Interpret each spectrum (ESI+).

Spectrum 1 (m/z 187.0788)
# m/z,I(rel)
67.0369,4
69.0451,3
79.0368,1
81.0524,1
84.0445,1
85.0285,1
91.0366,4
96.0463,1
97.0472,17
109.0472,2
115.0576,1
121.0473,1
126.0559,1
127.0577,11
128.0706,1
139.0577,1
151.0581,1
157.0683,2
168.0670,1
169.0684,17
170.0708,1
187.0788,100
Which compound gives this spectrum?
Mass differences fit H2O to 169.0684, C2H4O2 to 127.0577. No confident formula. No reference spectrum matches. RT = 0.3 min

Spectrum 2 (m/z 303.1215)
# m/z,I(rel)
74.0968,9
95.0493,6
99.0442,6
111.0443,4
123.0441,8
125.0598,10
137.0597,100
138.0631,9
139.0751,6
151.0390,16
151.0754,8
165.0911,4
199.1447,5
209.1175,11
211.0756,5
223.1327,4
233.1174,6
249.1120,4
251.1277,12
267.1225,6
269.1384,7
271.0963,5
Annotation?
Likely formula C17H18O5 ([M+H]+, ion C17H19O5+). Confidence 0.77. RT = 1.7 min.
Assigned peaks: 271.0963 C16H15O4+ | 249.1120 C14H17O4+ | 233.1174 C14H17O3+ | 211.0756 C14H11O2+ | 165.0911 C10H13O2+ | 151.0754 C9H11O2+ | 151.0390 C8H7O3+ | 139.0751 C8H11O2+ | 137.0597 C8H9O2+ | 125.0598 C7H9O2+ | 123.0441 C7H7O2+ | 111.0443 C6H7O2+ | 99.0442 C5H7O2+ | 95.0493 C6H7O+

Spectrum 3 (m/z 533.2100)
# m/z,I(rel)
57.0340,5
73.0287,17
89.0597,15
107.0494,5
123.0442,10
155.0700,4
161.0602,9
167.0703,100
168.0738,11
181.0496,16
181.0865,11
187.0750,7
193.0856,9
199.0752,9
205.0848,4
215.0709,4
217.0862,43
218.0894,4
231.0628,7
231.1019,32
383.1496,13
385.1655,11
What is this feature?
Fragments with one fitting formula: 89.0597 C4H9O2+, 73.0287 C3H5O2+, 57.0340 C3H5O+. No confident formula. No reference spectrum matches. RT = 1.9 min

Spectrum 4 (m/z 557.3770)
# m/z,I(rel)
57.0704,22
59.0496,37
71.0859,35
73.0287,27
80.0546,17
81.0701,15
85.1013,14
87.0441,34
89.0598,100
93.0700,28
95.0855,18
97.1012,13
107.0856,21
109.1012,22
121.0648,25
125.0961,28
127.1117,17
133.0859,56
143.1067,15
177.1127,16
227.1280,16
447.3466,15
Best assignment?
Fragments with one fitting formula: 109.1012 C8H13+, 107.0856 C8H11+, 97.1012 C7H13+, 95.0855 C7H11+, 93.0700 C7H9+, 89.0598 C4H9O2+, 87.0441 C4H7O2+, 85.1013 C6H13+, 81.0701 C6H9+, 73.0287 C3H5O2+, 71.0859 C5H11+, 59.0496 C3H7O+, 57.0704 C4H9+. No confident formula. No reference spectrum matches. RT = 4.2 min

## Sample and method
Source: Homo sapiens
Acquired on: Q Exactive
Method: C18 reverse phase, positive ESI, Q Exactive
Material: arm skin swab
Extract: ethanol-water (9:1)
Time: day 4
